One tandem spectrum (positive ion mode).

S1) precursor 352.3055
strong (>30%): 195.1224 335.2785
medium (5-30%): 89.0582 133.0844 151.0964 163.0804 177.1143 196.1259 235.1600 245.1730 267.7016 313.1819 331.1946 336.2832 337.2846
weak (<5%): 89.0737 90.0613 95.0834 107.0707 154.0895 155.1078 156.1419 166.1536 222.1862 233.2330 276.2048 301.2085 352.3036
Ion formula probably C18H42NO5+. Retention 358 s.
Annotated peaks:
- 107.0707 C4H11O3+
- 151.0964 C6H15O4+
- 195.1224 C8H19O5+
- 335.2785 C18H39O5+ loss of NH3
- 352.3036 C18H42NO5+ precursor
Structure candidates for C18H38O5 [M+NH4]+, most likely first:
- 2-[2-[2-(2-decoxyethoxy)ethoxy]ethoxy]ethanol, CCCCCCCCCCOCCOCCOCCOCCO 0.38
- 2-[2-[2-(2-decan-4-yloxyethoxy)ethoxy]ethoxy]ethanol, CCCCCCC(CCC)OCCOCCOCCOCCO 0.04
- none of these 0.58

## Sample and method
Species: Homo sapiens
Instrument: maXis
Preparation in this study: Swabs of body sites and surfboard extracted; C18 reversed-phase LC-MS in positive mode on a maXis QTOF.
Run details: method: C18 reversed phase, positive mode, maXis; material: surfboard surface swab
Study: Surferbiome Ireland
